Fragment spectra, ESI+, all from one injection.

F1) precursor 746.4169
57.0339 29 C3H5O+
61.0288 32 C2H5O2+
67.0545 28 C5H7+
71.0857 17 C5H11+
75.0443 43 C3H7O2+
81.0700 28 C6H9+
83.0492 12 C5H7O+
83.0857 15 C6H11+
85.0284 86 C4H5O2+
91.0389 67 C3H7O3+
93.0546 100 C3H9O3+
97.0285 41 C5H5O2+
97.1011 12 C7H13+
99.0806 13 C6H11O+
103.0388 12 C4H7O3+
123.1169 29 C9H15+
127.0391 63 C6H7O3+
145.0497 96 C6H9O4+
149.1324 27 C11H17+
151.1118 18 C10H15O+
159.1167 24 C12H15+
163.0600 90 C6H11O5+
173.1170 13 C9H17O3+
177.1274 31 C12H17O+
189.1122 16 C9H17O4+
195.1381 51 C12H19O2+
213.1489 15 C12H21O3+
215.1644 15 C12H23O3+
255.1070 23 C9H19O8+
269.1737 16
277.2159 74 C18H29O2+
278.2206 11
295.2267 41 C18H31O3+
296.2298 13
339.1801 24 C18H27O6+
357.1889 20
-> Tentative composition C33H64NO17+. (p = 0.52). Eluted at 204 s.

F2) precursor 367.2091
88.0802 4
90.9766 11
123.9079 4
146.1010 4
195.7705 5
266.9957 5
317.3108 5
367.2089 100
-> Tentative composition C18H32NaO6+. This scan alone may not settle the call. Eluted at 214 s.

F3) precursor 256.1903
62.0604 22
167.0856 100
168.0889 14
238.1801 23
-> Tentative composition C14H26NO3+. Much of the strong signal is not assigned to this ion. Eluted at 208 s.

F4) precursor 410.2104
56.0499 11 C3H6N+
70.0654 5 C4H8N+
72.0810 6 C4H10N+
86.0965 8 C5H12N+
89.0598 7
104.0528 48 C4H10NS+
105.0702 4 C8H9+
120.0809 94 C8H10N+
121.0844 7
130.0653 14 C9H8N+
132.0810 16 C9H10N+
158.0963 8 C11H12N+
203.1181 10 C12H15N2O+
206.0998 32 C12H16NS+
217.1365 8 C10H21N2OS+
251.1211 100 C13H19N2OS+
252.1246 10
279.1011 5
279.1156 28 C14H19N2O2S+
279.1700 24 C15H23N2O3+
280.1184 4
332.1404 55
-> [M+H]+ of C20H31N3O4S; a weak lead is Met-Phe-Leu, CSCCC(N)C(=O)NC(Cc1ccccc1)C(=O)NC(CC(C)C)C(=O)O or something close to it. (p = 0.53). Eluted at 184 s.
Structure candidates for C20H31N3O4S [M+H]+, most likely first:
Met-Phe-Leu, CSCCC(N)C(=O)NC(Cc1ccccc1)C(=O)NC(CC(C)C)C(=O)O (53%)
Met-Phe-Ile, CCC(C)C(NC(=O)C(Cc1ccccc1)NC(=O)C(N)CCSC)C(=O)O (6%)
something else (41%)

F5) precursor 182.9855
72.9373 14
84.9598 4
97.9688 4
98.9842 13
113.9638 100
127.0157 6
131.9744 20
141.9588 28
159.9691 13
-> Reads as inorganic or metal-containing ion. (p = 0.80). Eluted at 188 s.

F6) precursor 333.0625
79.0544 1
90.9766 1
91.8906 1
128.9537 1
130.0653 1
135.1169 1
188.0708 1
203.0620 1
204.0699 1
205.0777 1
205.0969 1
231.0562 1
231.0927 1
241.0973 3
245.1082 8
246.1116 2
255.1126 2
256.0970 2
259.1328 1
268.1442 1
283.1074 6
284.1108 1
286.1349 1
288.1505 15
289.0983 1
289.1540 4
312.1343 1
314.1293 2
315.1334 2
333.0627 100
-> The ion is C12H14N4NaO4S+. Another ion of the same compound would help confirm this. Eluted at 205 s.

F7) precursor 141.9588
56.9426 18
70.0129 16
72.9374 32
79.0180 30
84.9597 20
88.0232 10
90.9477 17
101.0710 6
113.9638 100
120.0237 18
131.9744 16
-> Reads as inorganic or metal-containing ion. (p = 0.80). Eluted at 200 s.

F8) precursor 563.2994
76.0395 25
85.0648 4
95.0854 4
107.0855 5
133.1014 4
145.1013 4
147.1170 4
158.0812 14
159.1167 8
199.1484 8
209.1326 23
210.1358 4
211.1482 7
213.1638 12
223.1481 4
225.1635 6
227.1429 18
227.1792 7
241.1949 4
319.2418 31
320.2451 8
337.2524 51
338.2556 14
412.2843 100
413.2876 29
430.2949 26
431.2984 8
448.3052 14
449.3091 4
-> The ion is C26H47N2O9S+. Eluted at 217 s.

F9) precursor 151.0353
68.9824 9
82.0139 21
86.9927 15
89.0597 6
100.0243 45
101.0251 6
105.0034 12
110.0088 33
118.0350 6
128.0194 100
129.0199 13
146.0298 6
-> Likely magnesium adduct ion: MgC5H7N2O2+. (p = 0.79). Eluted at 207 s.

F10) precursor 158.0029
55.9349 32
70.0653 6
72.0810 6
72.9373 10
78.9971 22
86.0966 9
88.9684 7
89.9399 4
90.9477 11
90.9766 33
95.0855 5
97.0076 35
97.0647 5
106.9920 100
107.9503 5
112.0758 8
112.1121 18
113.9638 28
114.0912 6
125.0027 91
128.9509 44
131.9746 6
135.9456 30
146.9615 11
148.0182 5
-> No formula scored well. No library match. Eluted at 211 s.

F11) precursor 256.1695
62.0604 15 C2H8NO+
167.0856 100 C13H11+
168.0889 13
238.1799 16
-> Tentative composition C17H22NO+. (p = 0.70). Eluted at 206 s.

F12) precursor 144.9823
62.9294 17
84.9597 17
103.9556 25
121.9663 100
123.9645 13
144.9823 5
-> Reads as inorganic or metal-containing ion. (p = 0.80). Eluted at 203 s.

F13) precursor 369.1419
60.0810 7 C3H10N+
80.8685 8
81.0699 9 C6H9+
94.0605 7
99.0806 7 C6H11O+
141.0701 7 C11H9+
161.0964 11 C11H13O+
333.3383 8
337.1156 100 C17H18N2NaO4+
338.1188 19
-> C18H22N2NaO5+; most likely C18H22N2O5 as [M+Na]+. No structure assigned. Another ion of the same compound would help confirm this. (p = 0.84). Eluted at 220 s.

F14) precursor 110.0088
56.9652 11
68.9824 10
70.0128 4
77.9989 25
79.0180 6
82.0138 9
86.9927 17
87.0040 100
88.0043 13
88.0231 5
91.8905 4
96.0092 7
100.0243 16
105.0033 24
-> Likely magnesium adduct ion: MgC3H4NO2+. (p = 0.94). Eluted at 201 s.

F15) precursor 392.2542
57.0704 8 C4H9+
71.0857 11 C5H11+
86.0965 100 C5H12N+
87.0998 5
120.0809 68 C8H10N+
121.0840 6
149.0234 69 C8H5O3+
150.0268 12
167.0341 6 C8H7O4+
199.1807 30 C11H23N2O+
227.1754 10 C12H23N2O2+
233.1648 40 C14H21N2O+
234.1685 6
245.1858 5 C12H25N2O3+
261.1597 14 C15H21N2O2+
-> [M+H]+ of C21H33N3O4; a weak lead is Leu-Phe-Ile, CCC(C)C(NC(=O)C(Cc1ccccc1)NC(=O)C(N)CC(C)C)C(=O)O or something close to it. (p = 0.53). Eluted at 189 s.
Structure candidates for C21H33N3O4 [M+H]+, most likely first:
Ile-Phe-Ile, CCC(C)C(N)C(=O)NC(Cc1ccccc1)C(=O)NC(C(=O)O)C(C)CC (9%)
Leu-Phe-Ile, CCC(C)C(NC(=O)C(Cc1ccccc1)NC(=O)C(N)CC(C)C)C(=O)O (7%)
Leu-Phe-Leu, CC(C)CC(N)C(=O)NC(Cc1ccccc1)C(=O)NC(CC(C)C)C(=O)O (5%)
Ile-Phe-Leu, CCC(C)C(N)C(=O)NC(Cc1ccccc1)C(=O)NC(CC(C)C)C(=O)O (3%)
something else (76%)

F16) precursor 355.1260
85.0284 17 C4H5O2+
90.9766 20
220.9338 12
279.1103 8 C15H16N2NaO2+
288.9221 7
323.0995 19 C16H16N2NaO4+
337.1157 100 C17H18N2NaO4+
338.1188 17
355.1259 40 C17H20N2NaO5+ (precursor)
-> C17H20N2NaO5+; most likely C17H20N2O5 as [M+Na]+. No structure assigned. Another ion of the same compound would help confirm this. (p = 0.90). Eluted at 198 s.

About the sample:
Sample origin: Homo sapiens
Mass spectrometer: Q Exactive
Study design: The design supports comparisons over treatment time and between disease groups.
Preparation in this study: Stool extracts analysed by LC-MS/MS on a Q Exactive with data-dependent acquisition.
Sample: time: week 0; clinical group: Crohn's disease; material: feces
Data set: Untargeted Metabolomics Samples UCSD
Accession: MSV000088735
